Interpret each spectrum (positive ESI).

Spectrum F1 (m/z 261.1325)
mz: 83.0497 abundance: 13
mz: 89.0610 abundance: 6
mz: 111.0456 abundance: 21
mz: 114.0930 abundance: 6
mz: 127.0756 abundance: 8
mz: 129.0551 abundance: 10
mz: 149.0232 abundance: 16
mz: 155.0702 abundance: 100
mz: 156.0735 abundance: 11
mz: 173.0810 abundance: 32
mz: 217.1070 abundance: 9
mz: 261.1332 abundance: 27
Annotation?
Probably not a sample metabolite as such: magnesium adduct ion, MgC12H19N3O2+. Retention 0.1 min.

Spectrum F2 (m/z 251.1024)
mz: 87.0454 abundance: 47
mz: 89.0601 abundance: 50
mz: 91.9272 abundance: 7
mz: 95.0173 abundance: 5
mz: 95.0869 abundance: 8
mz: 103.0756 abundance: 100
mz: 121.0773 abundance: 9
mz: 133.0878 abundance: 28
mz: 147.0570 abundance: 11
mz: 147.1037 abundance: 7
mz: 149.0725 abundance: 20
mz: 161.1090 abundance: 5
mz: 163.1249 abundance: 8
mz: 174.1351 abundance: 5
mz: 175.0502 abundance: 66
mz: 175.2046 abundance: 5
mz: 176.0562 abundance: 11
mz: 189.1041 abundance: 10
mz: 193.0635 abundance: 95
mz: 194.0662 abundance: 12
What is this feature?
Fragments with one fitting formula: 95.0869 C7H11+, 89.0601 C4H9O2+, 87.0454 C4H7O2+. Possible markers: 89.0601 (polyethylene glycol unit). Ranked ion formulas (unconfirmed): C12H15N2O4+ 0.31. Retention 0.1 min.

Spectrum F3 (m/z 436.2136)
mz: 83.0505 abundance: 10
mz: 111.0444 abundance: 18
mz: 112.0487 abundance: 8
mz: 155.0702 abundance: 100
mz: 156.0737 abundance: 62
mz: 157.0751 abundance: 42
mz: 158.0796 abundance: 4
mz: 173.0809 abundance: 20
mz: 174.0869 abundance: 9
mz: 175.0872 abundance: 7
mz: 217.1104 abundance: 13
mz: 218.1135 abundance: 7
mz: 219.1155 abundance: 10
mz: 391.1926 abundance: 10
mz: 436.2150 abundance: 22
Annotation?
Probably not a sample metabolite as such: magnesium adduct ion, MgC16H34N3O9+. Retention 0.1 min.

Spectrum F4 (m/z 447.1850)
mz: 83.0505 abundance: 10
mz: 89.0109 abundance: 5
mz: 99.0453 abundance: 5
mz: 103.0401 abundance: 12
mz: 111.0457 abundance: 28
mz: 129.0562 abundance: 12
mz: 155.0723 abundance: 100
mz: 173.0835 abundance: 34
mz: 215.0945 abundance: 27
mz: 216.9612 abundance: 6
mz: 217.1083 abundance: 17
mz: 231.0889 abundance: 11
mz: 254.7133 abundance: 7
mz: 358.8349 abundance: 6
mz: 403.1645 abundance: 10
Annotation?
Fragments with one fitting formula: 111.0457 C6H7O2+, 83.0505 C5H7O+. Retention 0.1 min.

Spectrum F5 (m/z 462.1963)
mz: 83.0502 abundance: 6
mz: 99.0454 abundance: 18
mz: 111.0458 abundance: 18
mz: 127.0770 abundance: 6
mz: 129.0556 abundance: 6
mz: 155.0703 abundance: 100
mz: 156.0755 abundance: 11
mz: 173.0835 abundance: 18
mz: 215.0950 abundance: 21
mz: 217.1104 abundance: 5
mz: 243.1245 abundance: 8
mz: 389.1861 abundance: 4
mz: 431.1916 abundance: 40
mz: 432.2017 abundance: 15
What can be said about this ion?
Fragments with one fitting formula: 127.0770 C7H11O2+, 111.0458 C6H7O2+. Ranked ion formulas (unconfirmed): C18H33NNaO11+ 0.18. Retention 0.1 min.

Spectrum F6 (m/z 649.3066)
mz: 111.0456 abundance: 13 assignment: C6H7O2+
mz: 129.0561 abundance: 8 assignment: C6H9O3+
mz: 155.0703 abundance: 100 assignment: C8H11O3+
mz: 156.0758 abundance: 9
mz: 173.0807 abundance: 26 assignment: C8H13O4+
mz: 217.1070 abundance: 32 assignment: C10H17O5+
mz: 605.2906 abundance: 7
mz: 649.3035 abundance: 15 assignment: precursor
Identity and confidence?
Tentative composition C30H49O15+. Retention 0.1 min.
Chance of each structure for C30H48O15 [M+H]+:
O=C1CCCCC(=O)OCCOCCOC(=O)CCCCC(=O)OCCOCCOC(=O)CCCCC(=O)OCCOCCO1 (in silico) (0.22)
other (0.78)

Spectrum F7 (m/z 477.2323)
mz: 83.0502 abundance: 6 assignment: C5H7O+
mz: 101.0608 abundance: 5 assignment: C5H9O2+
mz: 111.0454 abundance: 19 assignment: C6H7O2+
mz: 127.0770 abundance: 6 assignment: C7H11O2+
mz: 155.0702 abundance: 100 assignment: C8H11O3+
mz: 156.0751 abundance: 7
mz: 173.0810 abundance: 28 assignment: C8H13O4+
mz: 217.1074 abundance: 28 assignment: C10H17O5+
mz: 389.1865 abundance: 8
mz: 433.2075 abundance: 5 assignment: C20H33O10+ (C2H4O lost)
Annotation?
C22H37O11+; most likely C22H36O11 as [M+H]+. No structure assigned. Retention 0.1 min.
Chance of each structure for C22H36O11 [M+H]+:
O=C1CCCCC(=O)OCCOCCOC(=O)CCCCC(=O)OCCOCCOCCO1 (in silico) (0.20)
other (0.80)

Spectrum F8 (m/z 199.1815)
mz: 75.1010 abundance: 7
mz: 81.0713 abundance: 6 assignment: C6H9+ (C5H14N2O lost)
mz: 83.0869 abundance: 28 assignment: C6H11+ (C5H12N2O lost)
mz: 85.0661 abundance: 6 assignment: C5H9O+ (C6H14N2 lost)
mz: 87.0451 abundance: 8
mz: 88.1130 abundance: 4 assignment: C5H14N+ (C6H9NO lost)
mz: 89.0244 abundance: 4
mz: 89.0607 abundance: 5
mz: 95.0870 abundance: 6 assignment: C7H11+ (C4H12N2O lost)
mz: 99.0454 abundance: 10
mz: 100.0762 abundance: 73 assignment: C5H10NO+ (C6H13N lost)
mz: 111.0455 abundance: 31
mz: 113.0615 abundance: 8
mz: 114.0565 abundance: 21
mz: 114.0917 abundance: 45 assignment: C6H12NO+ (C5H11N lost)
mz: 116.1452 abundance: 25 assignment: C7H18N+ (C4H5NO lost)
mz: 118.8388 abundance: 5
mz: 121.1023 abundance: 6 assignment: C9H13+ (C2H10N2O lost)
mz: 127.0764 abundance: 6
mz: 129.0559 abundance: 10
mz: 136.0534 abundance: 5
mz: 155.0703 abundance: 72
mz: 168.0879 abundance: 5
mz: 199.1805 abundance: 100 assignment: precursor
Which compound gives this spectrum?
Tentative composition C11H23N2O+. A better scan would help confirm this. Retention 0.1 min.

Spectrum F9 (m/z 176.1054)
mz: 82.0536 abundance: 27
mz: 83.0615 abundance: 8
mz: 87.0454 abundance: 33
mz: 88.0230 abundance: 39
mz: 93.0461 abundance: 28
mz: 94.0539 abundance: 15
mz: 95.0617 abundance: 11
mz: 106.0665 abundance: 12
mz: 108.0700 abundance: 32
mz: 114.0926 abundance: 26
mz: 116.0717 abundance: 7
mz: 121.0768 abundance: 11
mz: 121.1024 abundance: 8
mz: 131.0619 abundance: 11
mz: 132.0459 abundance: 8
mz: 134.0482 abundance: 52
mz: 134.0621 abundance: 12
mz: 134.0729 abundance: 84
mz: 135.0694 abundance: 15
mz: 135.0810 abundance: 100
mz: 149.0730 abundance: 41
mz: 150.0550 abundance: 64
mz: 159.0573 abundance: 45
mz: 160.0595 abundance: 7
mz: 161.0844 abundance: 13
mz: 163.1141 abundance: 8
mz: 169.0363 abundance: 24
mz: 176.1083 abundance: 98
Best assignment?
Tentative composition C11H14NO+. Some main peaks are unassigned, so the spectrum may be mixed. Retention 0.1 min.

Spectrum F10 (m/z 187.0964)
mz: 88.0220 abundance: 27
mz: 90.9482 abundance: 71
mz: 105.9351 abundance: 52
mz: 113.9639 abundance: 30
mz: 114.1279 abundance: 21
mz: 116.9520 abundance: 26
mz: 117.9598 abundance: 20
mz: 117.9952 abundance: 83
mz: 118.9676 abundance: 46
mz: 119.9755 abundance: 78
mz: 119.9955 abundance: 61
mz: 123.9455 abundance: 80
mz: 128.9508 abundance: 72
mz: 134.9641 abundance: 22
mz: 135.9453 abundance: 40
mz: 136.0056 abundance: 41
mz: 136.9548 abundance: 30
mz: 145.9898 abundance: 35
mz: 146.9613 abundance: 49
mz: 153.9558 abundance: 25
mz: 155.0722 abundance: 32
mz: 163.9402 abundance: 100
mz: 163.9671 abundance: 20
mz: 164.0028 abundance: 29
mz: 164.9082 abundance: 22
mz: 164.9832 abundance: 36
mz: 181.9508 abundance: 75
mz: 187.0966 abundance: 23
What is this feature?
Likely inorganic or metal-containing ion. Retention 0.2 min.

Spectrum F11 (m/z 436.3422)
mz: 149.0233 abundance: 100 assignment: C8H5O3+
mz: 150.0277 abundance: 5
mz: 155.0702 abundance: 19 assignment: C8H11O3+
mz: 156.0755 abundance: 9
mz: 167.0231 abundance: 4
mz: 167.0364 abundance: 17
What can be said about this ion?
C26H46NO4+; most likely C26H42O4 as [M+NH4]+. No structure assigned. Class: Benzene and substituted derivatives. A better scan would help confirm this. Retention 0.2 min.
Chance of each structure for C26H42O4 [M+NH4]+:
Dinonyl phthalate, CCCCCCCCCOC(=O)c1ccccc1C(=O)OCCCCCCCCC (0.07)
dinonan-2-yl benzene-1,3-dicarboxylate, CCCCCCCC(C)OC(=O)c1cccc(C(=O)OC(C)CCCCCCC)c1 (0.03)
other (0.90)

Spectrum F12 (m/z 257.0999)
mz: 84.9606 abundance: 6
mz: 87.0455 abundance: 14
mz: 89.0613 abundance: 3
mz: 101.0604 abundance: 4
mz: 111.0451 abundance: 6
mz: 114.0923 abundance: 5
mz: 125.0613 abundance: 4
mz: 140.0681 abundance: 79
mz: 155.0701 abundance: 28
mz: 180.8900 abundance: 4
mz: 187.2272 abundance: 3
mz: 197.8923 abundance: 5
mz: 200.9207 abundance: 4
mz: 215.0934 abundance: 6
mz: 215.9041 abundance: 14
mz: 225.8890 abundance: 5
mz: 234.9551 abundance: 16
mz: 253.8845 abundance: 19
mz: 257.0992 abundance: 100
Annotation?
Ion formula C10H18NaO6+; adduct and structure open. This ion alone may not settle the call. Retention 0.2 min.

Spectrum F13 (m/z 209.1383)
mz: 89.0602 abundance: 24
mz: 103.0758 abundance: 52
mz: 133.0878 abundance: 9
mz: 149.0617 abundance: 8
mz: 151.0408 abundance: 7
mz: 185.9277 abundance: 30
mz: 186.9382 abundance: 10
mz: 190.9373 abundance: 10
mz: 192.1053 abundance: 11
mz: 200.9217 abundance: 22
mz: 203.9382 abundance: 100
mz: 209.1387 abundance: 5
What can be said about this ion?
Ion formula C9H21O5+; adduct and structure open. Some main peaks are unassigned, so the spectrum may be mixed. Retention 0.3 min.

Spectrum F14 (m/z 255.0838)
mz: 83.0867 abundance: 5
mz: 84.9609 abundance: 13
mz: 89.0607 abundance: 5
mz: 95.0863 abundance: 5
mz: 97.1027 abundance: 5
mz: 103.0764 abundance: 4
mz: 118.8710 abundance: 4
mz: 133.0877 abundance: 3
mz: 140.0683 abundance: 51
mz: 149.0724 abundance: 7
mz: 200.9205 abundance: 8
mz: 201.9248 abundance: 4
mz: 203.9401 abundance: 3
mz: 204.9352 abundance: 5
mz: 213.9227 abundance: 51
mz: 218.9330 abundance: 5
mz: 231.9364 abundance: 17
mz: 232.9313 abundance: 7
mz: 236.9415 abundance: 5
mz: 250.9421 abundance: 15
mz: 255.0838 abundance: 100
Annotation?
Fragments with one fitting formula: 97.1027 C7H13+, 95.0863 C7H11+, 89.0607 C4H9O2+, 83.0867 C6H11+. Retention 0.3 min.

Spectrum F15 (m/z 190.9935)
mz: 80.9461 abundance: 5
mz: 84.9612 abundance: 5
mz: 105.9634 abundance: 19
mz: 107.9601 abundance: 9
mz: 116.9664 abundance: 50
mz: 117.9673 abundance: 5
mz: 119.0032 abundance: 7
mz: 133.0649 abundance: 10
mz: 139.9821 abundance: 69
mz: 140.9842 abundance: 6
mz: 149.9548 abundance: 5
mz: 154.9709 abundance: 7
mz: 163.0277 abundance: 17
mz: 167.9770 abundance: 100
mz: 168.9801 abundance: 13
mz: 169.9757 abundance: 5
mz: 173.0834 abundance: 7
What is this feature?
Likely inorganic or metal-containing ion. Retention 0.3 min.

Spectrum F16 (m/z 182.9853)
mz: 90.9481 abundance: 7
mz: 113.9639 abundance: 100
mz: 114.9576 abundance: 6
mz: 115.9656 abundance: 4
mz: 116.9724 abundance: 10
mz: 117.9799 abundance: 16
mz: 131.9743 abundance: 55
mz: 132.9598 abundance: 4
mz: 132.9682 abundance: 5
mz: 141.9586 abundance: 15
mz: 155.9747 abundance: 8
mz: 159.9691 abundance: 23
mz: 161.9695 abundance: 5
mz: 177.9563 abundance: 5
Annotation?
Likely inorganic or metal-containing ion. Retention 0.3 min.

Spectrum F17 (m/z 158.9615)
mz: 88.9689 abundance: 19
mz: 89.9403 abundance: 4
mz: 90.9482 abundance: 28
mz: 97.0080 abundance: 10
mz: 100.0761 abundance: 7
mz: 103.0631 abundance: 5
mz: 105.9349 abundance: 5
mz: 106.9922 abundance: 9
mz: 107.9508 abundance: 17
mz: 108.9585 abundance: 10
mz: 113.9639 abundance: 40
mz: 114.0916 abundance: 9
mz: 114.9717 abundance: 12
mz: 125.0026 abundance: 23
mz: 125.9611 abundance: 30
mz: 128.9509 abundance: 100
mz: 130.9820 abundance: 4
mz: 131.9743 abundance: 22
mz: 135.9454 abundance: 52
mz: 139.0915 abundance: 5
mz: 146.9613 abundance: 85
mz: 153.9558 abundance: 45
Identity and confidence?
Likely inorganic or metal-containing ion. Retention 0.3 min.

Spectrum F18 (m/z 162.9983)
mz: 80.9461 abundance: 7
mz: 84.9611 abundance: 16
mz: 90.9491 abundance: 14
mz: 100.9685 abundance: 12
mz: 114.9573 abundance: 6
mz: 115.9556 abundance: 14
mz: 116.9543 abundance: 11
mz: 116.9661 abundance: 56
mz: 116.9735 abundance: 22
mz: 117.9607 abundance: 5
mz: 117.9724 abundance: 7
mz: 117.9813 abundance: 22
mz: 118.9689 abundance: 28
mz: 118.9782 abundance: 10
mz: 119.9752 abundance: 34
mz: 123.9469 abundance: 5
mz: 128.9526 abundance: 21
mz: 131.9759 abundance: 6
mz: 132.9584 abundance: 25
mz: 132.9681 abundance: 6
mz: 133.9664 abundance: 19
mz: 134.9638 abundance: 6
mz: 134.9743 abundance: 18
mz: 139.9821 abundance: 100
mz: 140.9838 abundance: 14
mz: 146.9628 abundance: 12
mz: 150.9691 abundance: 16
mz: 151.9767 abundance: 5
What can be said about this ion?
Likely inorganic or metal-containing ion. A better scan would help confirm this. Retention 0.3 min.

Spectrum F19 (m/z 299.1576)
mz: 123.0918 abundance: 6 assignment: C7H11N2+ (C5H13NaO5 lost)
mz: 123.1168 abundance: 3 assignment: C9H15+ (C3H9N2NaO5 lost)
mz: 125.0448 abundance: 11 assignment: C3H9O5+ (C9H15N2Na lost)
mz: 143.0942 abundance: 3
mz: 170.0788 abundance: 3 assignment: C6H13NNaO3+ (C6H11NO2 lost)
mz: 193.1382 abundance: 5
mz: 196.0943 abundance: 72 assignment: C8H15NNaO3+ (C4H9NO2 lost)
mz: 197.0978 abundance: 9
mz: 198.1109 abundance: 3 assignment: C8H17NNaO3+ (C4H7NO2 lost)
mz: 202.1074 abundance: 3
mz: 216.1232 abundance: 3
mz: 281.1466 abundance: 4 assignment: C12H22N2NaO4+ (H2O lost)
mz: 299.1575 abundance: 100 assignment: precursor
What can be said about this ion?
C12H24N2NaO5+; most likely C12H24N2O5 as [M+Na]+. No structure assigned. Class: Oxazinanes. This ion alone may not settle the call. Retention 0.3 min.

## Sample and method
Source: Homo sapiens
Instrument: Q Exactive
Preparation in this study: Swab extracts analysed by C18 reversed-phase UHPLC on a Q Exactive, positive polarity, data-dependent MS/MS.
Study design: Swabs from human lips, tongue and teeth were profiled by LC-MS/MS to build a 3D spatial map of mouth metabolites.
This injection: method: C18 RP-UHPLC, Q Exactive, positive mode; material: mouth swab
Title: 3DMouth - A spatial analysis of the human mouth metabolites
